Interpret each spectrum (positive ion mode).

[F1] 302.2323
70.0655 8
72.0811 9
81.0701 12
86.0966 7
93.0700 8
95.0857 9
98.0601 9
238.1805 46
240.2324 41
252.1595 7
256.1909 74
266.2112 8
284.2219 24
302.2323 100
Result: Best ion formula, uncertain: C16H32NO4+. This spectrum alone may not be enough to confirm it. tR 8.3 min.
Fragment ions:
  70.0655 = C4H8N+
  72.0811 = C4H10N+
  81.0701 = C6H9+
  86.0966 = C5H12N+
  93.0700 = C7H9+
  95.0857 = C7H11+
  98.0601 = C5H8NO+
  238.1805 = C14H24NO2+ (loss of C2H8O2)
  240.2324 = C15H30NO+ (loss of CH2O3)
  256.1909 = C14H26NO3+ (loss of C2H6O)
  266.2112 = C16H28NO2+ (loss of 2 H2O)
  284.2219 = C16H30NO3+ (loss of H2O)
  302.2323 = C16H32NO4+ precursor

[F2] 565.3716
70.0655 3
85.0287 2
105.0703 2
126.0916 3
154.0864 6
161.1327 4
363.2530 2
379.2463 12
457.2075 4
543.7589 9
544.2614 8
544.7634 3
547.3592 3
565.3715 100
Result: Small ions: 161.1327 C12H17+, 154.0864 C8H12NO2+, 126.0916 C7H12NO+, 105.0703 C8H9+, 85.0287 C4H5O2+, 70.0655 C4H8N+. Commonly read as 70.0655 (proline immonium), though other structures fit. tR 8.9 min.

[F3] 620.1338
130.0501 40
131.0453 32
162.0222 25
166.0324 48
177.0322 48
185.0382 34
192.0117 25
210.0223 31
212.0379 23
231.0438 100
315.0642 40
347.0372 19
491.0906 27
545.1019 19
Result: Precursor loses C2H5NO2 to 545.1019, C5H7NO3 to 491.0906. Small ions: 130.0501 C5H8NO3+. Tentative formulas, best first: C30H26N3O10S+ 0.10. tR 9.1 min.

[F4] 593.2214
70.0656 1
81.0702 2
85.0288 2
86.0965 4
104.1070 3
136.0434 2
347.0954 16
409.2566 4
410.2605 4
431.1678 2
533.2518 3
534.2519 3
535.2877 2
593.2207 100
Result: Precursor loses C6H10O5 to 431.1678. Small ions: 104.1070 C5H14NO+, 86.0965 C5H12N+, 85.0288 C4H5O2+, 81.0702 C6H9+, 70.0656 C4H8N+. Commonly read as 104.1070 (choline), 86.0965 (leucine or isoleucine immonium), though other structures fit. tR 9.2 min.

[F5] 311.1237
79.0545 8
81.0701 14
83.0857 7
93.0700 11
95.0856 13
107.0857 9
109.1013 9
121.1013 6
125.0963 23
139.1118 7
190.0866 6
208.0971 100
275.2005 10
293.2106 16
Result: Small ions: 139.1118 C9H15O+, 125.0963 C8H13O+, 121.1013 C9H13+, 109.1013 C8H13+, 107.0857 C8H11+, 95.0856 C7H11+, 93.0700 C7H9+, 83.0857 C6H11+, 81.0701 C6H9+, 79.0545 C6H7+. Tentative formulas, best first: C14H19N2O6+ 0.41. tR 9.3 min.

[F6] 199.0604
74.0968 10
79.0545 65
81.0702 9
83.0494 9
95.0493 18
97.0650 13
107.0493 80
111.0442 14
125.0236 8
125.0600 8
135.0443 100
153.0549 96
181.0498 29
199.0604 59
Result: C9H11O5+; most likely C9H10O5 as [M+H]+. No structure assigned. tR 12.2 min.
Chance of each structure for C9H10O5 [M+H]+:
  0.06 Salvianic acid A, O=C(O)C(O)Cc1ccc(O)c(O)c1
  0.06 O=C1OC2OC3OC(O)C4CC1C2C34
  0.88 something else
Fragment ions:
  79.0545 = C6H7+
  81.0702 = C6H9+
  83.0494 = C5H7O+
  95.0493 = C6H7O+
  97.0650 = C6H9O+
  107.0493 = C7H7O+ (loss of C2H4O4)
  111.0442 = C6H7O2+ (loss of C3H4O3)
  125.0236 = C6H5O3+ (loss of C3H6O2)
  125.0600 = C7H9O2+ (loss of C2H2O3)
  135.0443 = C8H7O2+ (loss of CH2O2 + H2O)
  153.0549 = C8H9O3+ (loss of CH2O2)
  181.0498 = C9H9O4+ (loss of H2O)
  199.0604 = C9H11O5+ precursor

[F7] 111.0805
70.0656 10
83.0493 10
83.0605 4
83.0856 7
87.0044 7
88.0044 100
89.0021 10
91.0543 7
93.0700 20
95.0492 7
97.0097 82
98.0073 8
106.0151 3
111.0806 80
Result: Best ion formula, uncertain: C7H11O+. Possibly formed in the source. tR 14.4 min.

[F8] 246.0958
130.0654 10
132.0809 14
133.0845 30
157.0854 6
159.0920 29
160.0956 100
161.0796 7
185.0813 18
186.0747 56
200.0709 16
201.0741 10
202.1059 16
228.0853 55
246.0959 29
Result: Best ion formula, uncertain: C13H13N2O3+. The selected precursor is its M+1 isotope peak. tR 15.6 min.

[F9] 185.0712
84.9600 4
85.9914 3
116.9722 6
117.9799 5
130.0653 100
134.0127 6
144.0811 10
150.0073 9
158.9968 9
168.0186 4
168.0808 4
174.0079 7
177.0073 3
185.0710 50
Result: C11H9N2O+; most likely C11H8N2O as [M+H]+. No structure assigned. tR 15.6 min.
Fragment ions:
  130.0653 = C9H8N+ (loss of C2HNO)
  185.0710 = C11H9N2O+ precursor

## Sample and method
Sample origin: Solanum lycopersicum
Acquired on: Q Exactive
Preparation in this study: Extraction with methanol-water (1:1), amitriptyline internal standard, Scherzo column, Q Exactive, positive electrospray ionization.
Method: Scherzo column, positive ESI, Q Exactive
Material: Skin
Extract: methanol-water (1:1)
Project: Tomato Endophyte Positive Mode
